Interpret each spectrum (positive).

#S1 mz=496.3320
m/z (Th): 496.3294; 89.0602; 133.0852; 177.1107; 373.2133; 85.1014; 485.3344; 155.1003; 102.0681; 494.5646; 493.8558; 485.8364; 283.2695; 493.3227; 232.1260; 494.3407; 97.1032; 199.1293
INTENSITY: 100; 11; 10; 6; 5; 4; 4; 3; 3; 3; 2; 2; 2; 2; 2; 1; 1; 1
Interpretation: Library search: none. No formula scored well. Fragments with one fitting formula: 89.0602 C4H9O2+, 85.1014 C6H13+. RT = 451 s

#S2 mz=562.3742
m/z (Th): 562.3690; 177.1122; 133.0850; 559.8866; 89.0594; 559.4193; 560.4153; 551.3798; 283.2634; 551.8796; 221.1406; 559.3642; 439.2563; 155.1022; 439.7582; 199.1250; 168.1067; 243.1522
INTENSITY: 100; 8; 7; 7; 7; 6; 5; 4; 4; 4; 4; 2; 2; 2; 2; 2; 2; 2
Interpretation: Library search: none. No formula scored well. Fragments with one fitting formula: 89.0594 C4H9O2+. RT = 448 s

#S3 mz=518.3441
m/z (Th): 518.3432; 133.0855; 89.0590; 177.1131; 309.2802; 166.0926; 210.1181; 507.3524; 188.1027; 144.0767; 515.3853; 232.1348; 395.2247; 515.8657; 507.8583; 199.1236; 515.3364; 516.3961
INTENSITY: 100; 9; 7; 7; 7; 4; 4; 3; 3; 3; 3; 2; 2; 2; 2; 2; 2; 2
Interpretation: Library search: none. No formula scored well. Fragments with one fitting formula: 144.0767 C5H10N3O2+. RT = 452 s

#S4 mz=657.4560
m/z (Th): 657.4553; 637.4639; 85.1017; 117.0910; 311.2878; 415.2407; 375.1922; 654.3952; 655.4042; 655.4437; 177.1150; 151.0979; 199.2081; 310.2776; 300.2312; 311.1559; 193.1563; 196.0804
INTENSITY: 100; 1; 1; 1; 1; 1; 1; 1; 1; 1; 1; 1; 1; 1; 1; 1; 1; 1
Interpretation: Ion formula probably C34H66NaO10+. A better scan would help confirm this. RT = 449 s

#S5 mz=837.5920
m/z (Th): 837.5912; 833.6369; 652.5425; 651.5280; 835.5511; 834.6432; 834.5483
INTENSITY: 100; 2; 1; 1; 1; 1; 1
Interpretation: Ion formula probably C42H86NaO14+. Another ion of the same compound would help confirm this. RT = 455 s

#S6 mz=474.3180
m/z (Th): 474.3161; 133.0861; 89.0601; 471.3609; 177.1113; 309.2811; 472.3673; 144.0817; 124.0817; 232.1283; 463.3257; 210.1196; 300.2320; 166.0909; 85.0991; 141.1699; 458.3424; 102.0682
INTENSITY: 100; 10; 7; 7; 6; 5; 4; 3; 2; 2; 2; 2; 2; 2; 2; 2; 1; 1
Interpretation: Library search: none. No formula scored well. Fragments with one fitting formula: 133.0861 C6H13O3+, 89.0601 C4H9O2+. RT = 453 s

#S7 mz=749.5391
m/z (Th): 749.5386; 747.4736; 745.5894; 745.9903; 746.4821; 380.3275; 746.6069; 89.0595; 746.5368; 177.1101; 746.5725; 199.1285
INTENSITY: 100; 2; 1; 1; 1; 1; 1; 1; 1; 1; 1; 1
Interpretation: Ion formula probably C38H78NaO12+. Another ion of the same compound would help confirm this. RT = 457 s

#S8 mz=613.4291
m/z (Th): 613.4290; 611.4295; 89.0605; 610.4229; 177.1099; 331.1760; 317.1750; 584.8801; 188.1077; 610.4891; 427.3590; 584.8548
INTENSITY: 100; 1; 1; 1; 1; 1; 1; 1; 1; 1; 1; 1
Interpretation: Composition C32H62NaO9+; not identified further. A better scan would help confirm this. RT = 449 s

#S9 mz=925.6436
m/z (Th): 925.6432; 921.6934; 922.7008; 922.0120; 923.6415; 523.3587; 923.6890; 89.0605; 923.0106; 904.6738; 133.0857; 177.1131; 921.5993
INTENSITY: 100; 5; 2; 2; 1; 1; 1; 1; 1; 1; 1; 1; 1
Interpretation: Ion formula probably C46H94NaO16+. Another ion of the same compound would help confirm this. RT = 454 s

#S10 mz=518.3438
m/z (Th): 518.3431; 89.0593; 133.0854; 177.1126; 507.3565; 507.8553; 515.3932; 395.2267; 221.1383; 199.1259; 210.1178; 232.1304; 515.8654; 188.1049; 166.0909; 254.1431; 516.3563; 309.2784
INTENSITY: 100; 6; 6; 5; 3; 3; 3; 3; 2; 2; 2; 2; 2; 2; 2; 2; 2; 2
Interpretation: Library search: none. No formula scored well. Fragments with one fitting formula: 89.0593 C4H9O2+. RT = 451 s

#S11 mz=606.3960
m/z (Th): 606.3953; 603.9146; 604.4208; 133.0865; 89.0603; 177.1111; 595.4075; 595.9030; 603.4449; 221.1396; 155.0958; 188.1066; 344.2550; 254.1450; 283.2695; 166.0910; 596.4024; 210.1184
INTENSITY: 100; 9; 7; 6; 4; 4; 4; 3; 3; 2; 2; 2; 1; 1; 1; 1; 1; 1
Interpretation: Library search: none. No formula scored well. Fragments with one fitting formula: 133.0865 C6H13O3+, 89.0603 C4H9O2+. RT = 447 s

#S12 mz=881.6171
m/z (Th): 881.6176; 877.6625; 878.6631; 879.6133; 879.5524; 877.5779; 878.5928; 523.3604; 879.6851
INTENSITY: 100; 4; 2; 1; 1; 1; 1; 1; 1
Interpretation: Ion formula probably C44H90NaO15+. Another ion of the same compound would help confirm this. RT = 455 s

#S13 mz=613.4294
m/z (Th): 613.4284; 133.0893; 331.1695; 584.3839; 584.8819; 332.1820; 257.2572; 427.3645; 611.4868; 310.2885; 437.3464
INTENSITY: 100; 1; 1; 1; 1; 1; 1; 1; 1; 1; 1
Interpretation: Composition C32H62NaO9+; not identified further. A better scan would help confirm this. RT = 450 s

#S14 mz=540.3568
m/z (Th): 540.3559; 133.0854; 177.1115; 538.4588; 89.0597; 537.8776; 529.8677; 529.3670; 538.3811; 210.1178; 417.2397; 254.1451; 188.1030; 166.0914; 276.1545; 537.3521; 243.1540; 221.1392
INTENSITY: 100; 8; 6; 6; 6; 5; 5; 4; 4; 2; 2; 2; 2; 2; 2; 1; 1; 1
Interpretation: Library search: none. No formula scored well. Fragments with one fitting formula: 89.0597 C4H9O2+. RT = 450 s

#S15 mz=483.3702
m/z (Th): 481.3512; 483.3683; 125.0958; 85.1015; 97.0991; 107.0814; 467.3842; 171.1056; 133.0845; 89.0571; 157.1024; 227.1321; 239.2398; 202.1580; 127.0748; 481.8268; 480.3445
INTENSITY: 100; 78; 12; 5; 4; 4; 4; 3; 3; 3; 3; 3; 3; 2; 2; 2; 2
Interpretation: Ion formula probably C28H51O6+. A better scan would help confirm this. RT = 456 s

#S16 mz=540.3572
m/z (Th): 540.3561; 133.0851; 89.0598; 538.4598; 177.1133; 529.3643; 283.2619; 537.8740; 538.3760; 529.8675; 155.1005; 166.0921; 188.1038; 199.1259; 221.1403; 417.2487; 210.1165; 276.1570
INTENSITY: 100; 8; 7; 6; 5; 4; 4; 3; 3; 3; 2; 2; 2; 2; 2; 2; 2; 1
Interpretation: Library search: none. No formula scored well. Fragments with one fitting formula: 89.0598 C4H9O2+. RT = 449 s

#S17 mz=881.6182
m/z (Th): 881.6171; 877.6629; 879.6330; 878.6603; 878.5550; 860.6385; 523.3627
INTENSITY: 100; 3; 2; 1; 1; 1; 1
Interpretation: Ion formula probably C44H90NaO15+. Another ion of the same compound would help confirm this. RT = 456 s

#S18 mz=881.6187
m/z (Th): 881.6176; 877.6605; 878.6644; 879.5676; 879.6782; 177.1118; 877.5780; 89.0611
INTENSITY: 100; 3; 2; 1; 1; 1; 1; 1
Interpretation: Composition C44H90NaO15+; not identified further. Another ion of the same compound would help confirm this. RT = 454 s

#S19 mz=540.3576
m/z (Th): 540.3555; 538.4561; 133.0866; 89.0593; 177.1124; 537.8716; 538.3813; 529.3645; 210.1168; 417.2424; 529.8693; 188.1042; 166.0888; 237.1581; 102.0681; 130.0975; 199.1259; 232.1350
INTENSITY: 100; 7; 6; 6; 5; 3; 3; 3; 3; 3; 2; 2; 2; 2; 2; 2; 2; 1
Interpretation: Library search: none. No formula scored well. Fragments with one fitting formula: 133.0866 C6H13O3+, 130.0975 C5H12N3O+, 89.0593 C4H9O2+. RT = 451 s

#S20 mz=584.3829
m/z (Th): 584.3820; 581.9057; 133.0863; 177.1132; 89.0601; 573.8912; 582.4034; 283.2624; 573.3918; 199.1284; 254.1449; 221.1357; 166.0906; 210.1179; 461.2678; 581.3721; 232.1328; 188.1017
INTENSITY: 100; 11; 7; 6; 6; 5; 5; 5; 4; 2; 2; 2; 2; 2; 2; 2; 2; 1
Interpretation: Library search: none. No formula scored well. Fragments with one fitting formula: 133.0863 C6H13O3+, 89.0601 C4H9O2+. RT = 447 s

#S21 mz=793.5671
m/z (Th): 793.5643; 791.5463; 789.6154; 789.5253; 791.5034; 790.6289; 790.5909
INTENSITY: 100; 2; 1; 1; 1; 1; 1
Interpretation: Ion formula probably C40H82NaO13+. Another ion of the same compound would help confirm this. RT = 456 s

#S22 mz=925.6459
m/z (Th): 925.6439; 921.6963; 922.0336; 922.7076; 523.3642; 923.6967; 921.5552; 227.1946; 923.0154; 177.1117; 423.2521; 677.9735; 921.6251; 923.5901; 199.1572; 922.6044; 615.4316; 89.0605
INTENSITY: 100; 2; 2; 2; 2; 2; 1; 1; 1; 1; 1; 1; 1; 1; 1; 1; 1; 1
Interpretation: Ion formula probably C46H94NaO16+. Another ion of the same compound would help confirm this. RT = 456 s

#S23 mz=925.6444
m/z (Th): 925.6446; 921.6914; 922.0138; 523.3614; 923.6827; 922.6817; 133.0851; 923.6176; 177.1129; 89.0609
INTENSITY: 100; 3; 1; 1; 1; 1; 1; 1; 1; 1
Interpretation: Ion formula probably C46H94NaO16+. Another ion of the same compound would help confirm this. RT = 453 s

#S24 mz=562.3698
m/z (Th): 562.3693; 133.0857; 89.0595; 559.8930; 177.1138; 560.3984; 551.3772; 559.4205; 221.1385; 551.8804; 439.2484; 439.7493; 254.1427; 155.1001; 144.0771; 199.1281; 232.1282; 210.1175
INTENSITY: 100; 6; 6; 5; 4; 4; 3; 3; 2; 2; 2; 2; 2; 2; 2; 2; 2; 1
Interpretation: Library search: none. No formula scored well. Fragments with one fitting formula: 144.0771 C5H10N3O2+, 133.0857 C6H13O3+, 89.0595 C4H9O2+. RT = 449 s

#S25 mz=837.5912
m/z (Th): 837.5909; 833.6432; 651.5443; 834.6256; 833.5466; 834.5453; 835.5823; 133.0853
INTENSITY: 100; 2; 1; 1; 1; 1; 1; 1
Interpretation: Ion formula probably C42H86NaO14+. Another ion of the same compound would help confirm this. RT = 456 s
